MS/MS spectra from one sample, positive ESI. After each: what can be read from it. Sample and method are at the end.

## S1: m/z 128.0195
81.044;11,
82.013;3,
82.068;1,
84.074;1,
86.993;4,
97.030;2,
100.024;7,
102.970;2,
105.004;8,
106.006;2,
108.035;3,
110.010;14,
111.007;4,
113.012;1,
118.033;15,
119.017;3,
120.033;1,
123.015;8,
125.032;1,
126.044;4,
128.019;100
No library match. No formula scored well. Precursor loses H2O to 110.010, CO to 100.024, CH2O2 to 82.013. Retention 0.3 min.

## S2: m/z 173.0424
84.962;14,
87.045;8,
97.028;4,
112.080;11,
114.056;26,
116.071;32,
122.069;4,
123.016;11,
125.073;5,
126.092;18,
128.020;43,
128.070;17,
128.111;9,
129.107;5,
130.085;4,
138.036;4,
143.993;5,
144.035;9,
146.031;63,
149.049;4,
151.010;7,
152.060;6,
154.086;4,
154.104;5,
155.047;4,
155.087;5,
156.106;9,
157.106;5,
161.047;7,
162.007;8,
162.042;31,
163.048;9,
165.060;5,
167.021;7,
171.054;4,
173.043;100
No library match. No formula scored well. Precursor loses HCN to 146.031, CH3NO to 128.020. Low-mass fragments fit 87.045 C4H7O2+. Retention 0.3 min.

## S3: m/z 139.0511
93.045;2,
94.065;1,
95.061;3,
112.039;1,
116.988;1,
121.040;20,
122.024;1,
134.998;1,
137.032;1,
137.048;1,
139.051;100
Likely Urocanic acid, O=C(O)C=Cc1cnc[nH]1 (C6H6N2O2, [M+H]+). Class: Azoles. Retention 0.3 min.
Peak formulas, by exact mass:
  93.045 C5H5N2+ loss of CH2O2
  95.061 C5H7N2+ loss of CO2
  112.039 C5H6NO2+ loss of HCN
  121.040 C6H5N2O+ loss of H2O
  122.024 C6H4NO2+ loss of NH3
  139.051 C6H7N2O2+ (precursor)
Possible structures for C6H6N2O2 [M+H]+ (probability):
  Urocanic acid, O=C(O)C=Cc1cnc[nH]1, p=79%
  none of these, p=21%

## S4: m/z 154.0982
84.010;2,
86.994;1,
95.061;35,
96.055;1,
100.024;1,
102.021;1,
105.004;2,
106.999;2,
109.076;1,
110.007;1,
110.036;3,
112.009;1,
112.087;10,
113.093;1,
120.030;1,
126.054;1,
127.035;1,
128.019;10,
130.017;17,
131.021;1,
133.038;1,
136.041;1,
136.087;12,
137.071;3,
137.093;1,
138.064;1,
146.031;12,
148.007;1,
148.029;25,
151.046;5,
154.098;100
Likely formula C7H11N3O ([M+H]+, ion C7H12N3O+). Retention 0.3 min.

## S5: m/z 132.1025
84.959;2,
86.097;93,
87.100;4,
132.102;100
[M+H]+ of C6H13NO2; a weak lead is Leucine, CC(C)CC(N)C(=O)O or something close to it. Class: Carboxylic acids and derivatives. Retention 0.4 min.
Peak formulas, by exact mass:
  86.097 C5H12N+ loss of CH2O2
  132.102 C6H14NO2+ (precursor)
Possible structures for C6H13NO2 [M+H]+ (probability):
  Leucine, CC(C)CC(N)C(=O)O, p=61%
  Isoleucine, CCC(C)C(N)C(=O)O, p=7%
  none of these, p=32%

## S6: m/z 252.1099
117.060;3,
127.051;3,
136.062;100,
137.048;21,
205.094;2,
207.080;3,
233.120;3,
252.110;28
Tentatively Deoxyadenosine, Nc1ncnc2c1ncn2C1CC(O)C(CO)O1 (C10H13N5O3, [M+H]+). Retention 0.4 min.
Peak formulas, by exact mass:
  136.062 C5H6N5+
  252.110 C10H14N5O3+ (precursor)
Possible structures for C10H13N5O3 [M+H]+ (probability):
  Deoxyadenosine, Nc1ncnc2c1ncn2C1CC(O)C(CO)O1, p=52%
  cordycepin, Nc1ncnc2c1ncn2C1OC(CO)CC1O, p=10%
  5'-deoxyadenosine, CC1OC(n2cnc3c(N)ncnc32)C(O)C1O, p=7%
  none of these, p=31%

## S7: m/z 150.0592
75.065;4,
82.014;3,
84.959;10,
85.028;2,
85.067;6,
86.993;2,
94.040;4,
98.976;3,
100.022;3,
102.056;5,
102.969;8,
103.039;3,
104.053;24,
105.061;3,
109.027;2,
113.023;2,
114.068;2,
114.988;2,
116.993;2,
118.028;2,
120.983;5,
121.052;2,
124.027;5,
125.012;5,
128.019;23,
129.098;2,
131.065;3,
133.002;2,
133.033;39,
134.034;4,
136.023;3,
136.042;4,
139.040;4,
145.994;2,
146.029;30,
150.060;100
Likely formula C5H11NO2S ([M+H]+, ion C5H12NO2S+). Retention 0.4 min.

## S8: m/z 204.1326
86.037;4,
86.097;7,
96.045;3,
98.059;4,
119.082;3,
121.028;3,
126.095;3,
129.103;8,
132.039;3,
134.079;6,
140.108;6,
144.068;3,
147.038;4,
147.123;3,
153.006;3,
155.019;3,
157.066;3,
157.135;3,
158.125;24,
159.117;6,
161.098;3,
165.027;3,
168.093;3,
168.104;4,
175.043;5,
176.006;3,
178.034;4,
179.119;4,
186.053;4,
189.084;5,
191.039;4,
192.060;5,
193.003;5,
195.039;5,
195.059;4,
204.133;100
Ion formula probably C8H18N3O3+. The call may need more than this one scan. Retention 0.4 min.

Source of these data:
Organism or sample type: Mus musculus
MS platform: maXis
Preparation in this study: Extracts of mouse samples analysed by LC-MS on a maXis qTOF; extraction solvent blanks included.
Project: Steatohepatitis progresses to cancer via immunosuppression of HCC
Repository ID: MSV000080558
